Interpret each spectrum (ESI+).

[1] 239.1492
++++ 70-100%: 89.060 [C4H9O2+]
+++ 30-70%: 133.086 [C6H13O3+]
+ 0-10%: 80.948 / 82.945 / 84.081 / 124.898 / 151.097 / 170.030 / 173.042 / 177.113 / 180.894 / 195.123 / 221.094 / 221.127
Interpretation: Likely formula C10H22O6 ([M+H]+, ion C10H23O6+). A better scan would help confirm this. (p = 0.81). Observed at 0.7 min.
Possible structures for C10H22O6 [M+H]+ (probability): 0.35 pentaethylene glycol, OCCOCCOCCOCCOCCO; 0.65 something else

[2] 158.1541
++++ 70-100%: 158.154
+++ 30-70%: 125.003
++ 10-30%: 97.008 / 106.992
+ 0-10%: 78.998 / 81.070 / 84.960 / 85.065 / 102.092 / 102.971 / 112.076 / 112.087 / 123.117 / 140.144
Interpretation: Ion formula probably C9H20NO+. A better scan would help confirm this. Observed at 0.7 min.

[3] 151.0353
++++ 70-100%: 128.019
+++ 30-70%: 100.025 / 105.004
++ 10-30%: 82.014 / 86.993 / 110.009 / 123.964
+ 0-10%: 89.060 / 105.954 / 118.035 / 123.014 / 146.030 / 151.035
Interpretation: Probably not a sample metabolite as such: magnesium adduct ion, MgC5H7N2O2+. (p = 0.79). Observed at 0.7 min.

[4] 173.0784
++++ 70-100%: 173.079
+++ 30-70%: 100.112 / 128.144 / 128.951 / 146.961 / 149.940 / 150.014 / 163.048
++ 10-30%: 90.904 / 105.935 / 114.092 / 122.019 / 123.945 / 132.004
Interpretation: Ion formula probably C6H14NaO4+. A better scan would help confirm this. Much of the strong signal is not assigned to this ion. Observed at 0.8 min.

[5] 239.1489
++++ 70-100%: 89.060 [C4H9O2+]
+++ 30-70%: 133.086 [C6H13O3+] / 170.030
++ 10-30%: 216.035
+ 0-10%: 80.949 / 104.018 / 117.960 / 121.065 [C8H9O+] / 122.028 / 165.090 / 179.071 / 179.107 / 188.041 / 215.937
Interpretation: Tentatively pentaethylene glycol, OCCOCCOCCOCCOCCO (C10H22O6, [M+H]+). (p = 0.56). Observed at 0.8 min.
Possible structures for C10H22O6 [M+H]+ (probability): 0.56 pentaethylene glycol, OCCOCCOCCOCCOCCO; 0.44 something else

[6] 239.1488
++++ 70-100%: 89.060 [C4H9O2+]
+++ 30-70%: 133.086 [C6H13O3+]
++ 10-30%: 221.094
+ 0-10%: 86.097 / 107.070 / 107.086 / 119.086 / 151.097 / 153.956 / 175.087 / 177.112 / 193.099 / 221.059 / 221.130
Interpretation: Likely pentaethylene glycol, OCCOCCOCCOCCOCCO (C10H22O6, [M+H]+). (p = 0.82). Observed at 0.9 min.
Possible structures for C10H22O6 [M+H]+ (probability): 0.82 pentaethylene glycol, OCCOCCOCCOCCOCCO; 0.18 something else

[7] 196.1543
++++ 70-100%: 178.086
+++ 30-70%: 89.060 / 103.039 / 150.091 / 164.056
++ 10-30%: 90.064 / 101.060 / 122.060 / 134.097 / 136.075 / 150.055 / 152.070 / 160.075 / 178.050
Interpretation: Ion formula probably C8H22NO4+. This spectrum alone may not be enough to confirm it. Observed at 0.9 min.

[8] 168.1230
++++ 70-100%: 89.060 [C4H9O2+]
+++ 30-70%: 151.097 [C6H15O4+]
++ 10-30%: 133.086 [C6H13O3+]
+ 0-10%: 84.960 / 107.071 [C4H11O3+] / 122.060 / 126.055 / 140.071 / 150.055 / 150.091
Interpretation: Likely Triethylene glycol, OCCOCCOCCO (C6H14O4, [M+NH4]+). Class: Organooxygen compounds. (p = 0.81). Observed at 0.9 min.
Possible structures for C6H14O4 [M+NH4]+ (probability): 0.81 Triethylene glycol, OCCOCCOCCO; 0.19 something else

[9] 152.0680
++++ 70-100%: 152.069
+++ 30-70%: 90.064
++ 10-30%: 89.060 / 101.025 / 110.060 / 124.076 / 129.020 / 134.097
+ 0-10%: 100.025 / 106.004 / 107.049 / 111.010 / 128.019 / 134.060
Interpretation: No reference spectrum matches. Formula: undetermined. Fragments with one fitting formula: 110.060 C6H8NO+, 89.060 C4H9O2+. Often a marker: 89.060 (polyethylene glycol unit); isomers are possible. Observed at 1.0 min.

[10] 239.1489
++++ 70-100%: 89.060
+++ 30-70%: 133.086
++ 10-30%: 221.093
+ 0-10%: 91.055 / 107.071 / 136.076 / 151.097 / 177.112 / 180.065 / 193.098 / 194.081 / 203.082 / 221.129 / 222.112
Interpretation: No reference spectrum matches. Candidate ion formulas, none certain: C10H23O6+ (score 0.78, explains 50%). If right, neutral C10H22O6, [M+H]+. Under C10H23O6+: main product ions: 133.086 C6H13O3+, 89.060 C4H9O2+. Observed at 1.0 min.

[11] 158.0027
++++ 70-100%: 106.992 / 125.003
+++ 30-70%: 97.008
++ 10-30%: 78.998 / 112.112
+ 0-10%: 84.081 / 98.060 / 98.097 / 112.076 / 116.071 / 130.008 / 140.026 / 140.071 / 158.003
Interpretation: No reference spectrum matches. Formula: undetermined. Observed at 1.0 min.

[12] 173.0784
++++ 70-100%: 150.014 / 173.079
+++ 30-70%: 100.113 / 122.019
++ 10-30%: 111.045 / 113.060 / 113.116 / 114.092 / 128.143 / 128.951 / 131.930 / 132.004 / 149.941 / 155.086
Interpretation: Ion formula probably C6H14NaO4+. Much of the strong signal is not assigned to this ion. Observed at 1.1 min.

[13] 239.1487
++++ 70-100%: 89.060
+++ 30-70%: 133.086
++ 10-30%: 221.093
+ 0-10%: 95.050 / 105.071 / 136.076 / 152.977 / 175.088 / 179.106 / 193.098 / 198.062 / 203.082 / 221.058 / 221.129
Interpretation: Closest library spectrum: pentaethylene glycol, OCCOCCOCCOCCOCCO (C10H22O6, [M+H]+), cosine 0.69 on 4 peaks; too weak to name it. Candidate ion formulas, none certain: C10H23O6+ (score 0.66, explains 41%). If right, neutral C10H22O6, [M+H]+. Under C10H23O6+: main product ions: 133.086 C6H13O3+, 89.060 C4H9O2+. Observed at 1.1 min.

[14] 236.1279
++++ 70-100%: 236.128 [C13H18NO3+ precursor]
+ 0-10%: 88.076 [C4H10NO+] / 126.055 [C6H8NO2+] / 132.065 [C5H10NO3+] / 138.055 [C7H8NO2+] / 150.091 [C9H12NO+] / 162.091 [C10H12NO+] / 176.107 [C11H14NO+] / 190.086 [C11H12NO2+] / 190.123 [C12H16NO+] / 192.101 [C11H14NO2+] / 200.107 [C13H14NO+] / 218.082 / 218.118 [C13H16NO2+]
Interpretation: Likely formula C13H17NO3 ([M+H]+, ion C13H18NO3+). (p = 0.85). Observed at 1.1 min.

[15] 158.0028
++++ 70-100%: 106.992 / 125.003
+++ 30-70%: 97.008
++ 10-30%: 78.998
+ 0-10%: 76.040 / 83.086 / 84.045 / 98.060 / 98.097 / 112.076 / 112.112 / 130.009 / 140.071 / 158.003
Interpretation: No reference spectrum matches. Formula: undetermined. Observed at 1.1 min.

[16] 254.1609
++++ 70-100%: 195.113 [C10H15N2O2+]
+++ 30-70%: 254.161 [C11H20N5O2+ precursor]
++ 10-30%: 194.130 [C10H16N3O+]
+ 0-10%: 96.081 / 98.060 / 125.071 / 166.134 / 167.118 [C9H15N2O+] / 190.086 / 236.055 / 236.091 / 236.128 / 236.165 / 237.135 [C11H17N4O2+]
Interpretation: [M+H]+ of C11H19N5O2; a weak lead is Verpacamide A, NC(N)=NCCCC1NC(=O)C2CCCN2C1=O or something close to it. (p = 0.59). Observed at 1.1 min.
Possible structures for C11H19N5O2 [M+H]+ (probability): 0.59 Verpacamide A, NC(N)=NCCCC1NC(=O)C2CCCN2C1=O; 0.41 something else

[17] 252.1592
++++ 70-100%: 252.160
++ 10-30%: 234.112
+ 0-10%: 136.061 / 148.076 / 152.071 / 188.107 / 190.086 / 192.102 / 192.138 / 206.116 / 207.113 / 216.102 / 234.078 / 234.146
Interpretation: Ion formula probably C14H22NO3+. Observed at 1.2 min.

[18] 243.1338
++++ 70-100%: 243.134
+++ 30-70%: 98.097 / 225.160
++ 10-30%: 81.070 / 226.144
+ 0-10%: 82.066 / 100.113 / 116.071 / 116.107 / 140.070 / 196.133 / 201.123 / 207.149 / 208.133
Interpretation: Ion formula probably C11H19N2O4+. Observed at 1.2 min.

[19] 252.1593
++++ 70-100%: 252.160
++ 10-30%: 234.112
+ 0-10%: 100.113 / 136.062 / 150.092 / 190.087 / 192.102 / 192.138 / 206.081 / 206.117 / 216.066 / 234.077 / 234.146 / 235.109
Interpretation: Ion formula probably C14H22NO3+. Observed at 1.3 min.

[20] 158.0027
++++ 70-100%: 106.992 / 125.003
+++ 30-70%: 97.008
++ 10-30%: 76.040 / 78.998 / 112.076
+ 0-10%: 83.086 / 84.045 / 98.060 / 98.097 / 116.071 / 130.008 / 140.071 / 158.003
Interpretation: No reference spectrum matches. Formula: undetermined. Observed at 1.3 min.

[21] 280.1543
++++ 70-100%: 280.155 [C15H22NO4+ precursor]
+ 0-10%: 81.070 [C6H9+] / 194.119 / 216.138 [C14H18NO+] / 218.082 [C12H12NO3+] / 220.134 [C13H18NO2+] / 234.076 / 234.111 / 235.108 / 244.097 / 262.073 / 262.105 / 262.144 [C15H20NO3+] / 263.103
Interpretation: Ion formula probably C15H22NO4+. (p = 0.84). Observed at 1.3 min.

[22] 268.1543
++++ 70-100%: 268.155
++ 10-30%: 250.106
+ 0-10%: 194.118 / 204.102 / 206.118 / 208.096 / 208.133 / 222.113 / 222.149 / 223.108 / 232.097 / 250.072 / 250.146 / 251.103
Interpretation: Composition C14H22NO4+; not identified further. Observed at 1.3 min.

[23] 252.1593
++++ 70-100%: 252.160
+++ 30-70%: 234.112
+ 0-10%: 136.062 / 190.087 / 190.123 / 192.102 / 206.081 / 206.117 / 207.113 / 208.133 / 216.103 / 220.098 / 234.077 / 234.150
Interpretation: Ion formula probably C14H22NO3+. Observed at 1.4 min.

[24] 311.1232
++++ 70-100%: 311.124 [C14H19N2O6+ precursor]
+++ 30-70%: 293.113 [C14H17N2O5+]
++ 10-30%: 86.097 [C5H12N+] / 122.071 / 136.075 [C8H10NO+] / 248.093 [C13H14NO4+] / 249.123 [C13H17N2O3+] / 265.118 [C13H17N2O4+] / 275.102 [C14H15N2O4+] / 276.087 [C14H14NO5+] / 293.161 / 294.100
+ 0-10%: 247.108 [C13H15N2O3+] / 266.103 [C13H16NO5+]
Interpretation: Likely formula C14H18N2O6 ([M+H]+, ion C14H19N2O6+). (p = 0.83). Observed at 1.4 min.

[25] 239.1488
++++ 70-100%: 89.060
+++ 30-70%: 133.086
++ 10-30%: 152.977 / 221.094 / 221.129
+ 0-10%: 87.044 / 119.086 / 123.081 / 134.967 / 136.076 / 151.076 / 193.098 / 194.082 / 203.082
Interpretation: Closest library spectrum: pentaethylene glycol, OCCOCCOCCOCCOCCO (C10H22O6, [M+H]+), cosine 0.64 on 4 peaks; too weak to name it. Candidate ion formulas, none certain: C10H23O6+ (score 0.73, explains 48%). If right, neutral C10H22O6, [M+H]+. Under C10H23O6+: main product ions: 151.076 C9H11O2+, 133.086 C6H13O3+, 123.081 C8H11O+, 119.086 C9H11+, 89.060 C4H9O2+, 87.044 C4H7O2+. Observed at 1.4 min.

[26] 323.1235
++++ 70-100%: 323.124 [C15H19N2O6+ precursor]
+++ 30-70%: 305.113
++ 10-30%: 277.119 [C14H17N2O4+] / 287.102 [C15H15N2O4+]
+ 0-10%: 109.065 [C7H9O+] / 173.096 [C12H13O+] / 234.113 [C13H16NO3+] / 259.108 [C14H15N2O3+] / 260.091 [C14H14NO4+] / 261.125 [C14H17N2O3+] / 263.103 [C13H15N2O4+] / 279.133 / 305.149 / 306.099
Interpretation: Composition C15H19N2O6+; not identified further. (p = 0.99). Observed at 1.4 min.

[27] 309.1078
++++ 70-100%: 309.108 [C14H17N2O6+ precursor]
+++ 30-70%: 273.087 [C14H13N2O4+] / 291.098 [C14H15N2O5+]
++ 10-30%: 291.134
+ 0-10%: 220.098 [C12H14NO3+] / 245.093 [C13H13N2O3+] / 247.109 / 255.077 [C14H11N2O3+] / 263.103 [C13H15N2O4+] / 263.139 / 273.121 / 277.083 [C13H13N2O5+] / 292.082 [C14H14NO6+] / 292.119
Interpretation: Likely formula C14H16N2O6 ([M+H]+, ion C14H17N2O6+). (p = 0.86). Observed at 1.4 min.

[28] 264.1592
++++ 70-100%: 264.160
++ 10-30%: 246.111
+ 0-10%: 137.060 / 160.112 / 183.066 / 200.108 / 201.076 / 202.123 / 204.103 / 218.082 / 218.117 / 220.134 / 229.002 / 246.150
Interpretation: Ion formula probably C15H22NO3+. Observed at 1.4 min.

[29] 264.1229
++++ 70-100%: 264.124 [C14H18NO4+ precursor]
++ 10-30%: 246.111
+ 0-10%: 95.050 [C6H7O+] / 183.066 [C9H11O4+] / 190.086 [C11H12NO2+] / 200.107 [C13H14NO+] / 201.075 / 204.102 [C12H14NO2+] / 211.059 / 218.117 [C13H16NO2+] / 220.134 [C13H18NO2+] / 229.002 / 229.107 / 246.150
Interpretation: Likely formula C14H17NO4 ([M+H]+, ion C14H18NO4+). (p = 0.75). Observed at 1.5 min.

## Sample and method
Source given for the study: environmental samples
MS platform: Q Exactive
Study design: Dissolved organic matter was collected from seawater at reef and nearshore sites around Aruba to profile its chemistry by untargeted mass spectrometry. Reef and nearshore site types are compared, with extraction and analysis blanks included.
Material: seawater dissolved organic matter
Extract: solid phase extraction (PPL), methanol elution
Setting: reef
Method: C18 reverse phase, Q Exactive
Depth (m): 10
Study: DOM samples from Aruba 2019
Repository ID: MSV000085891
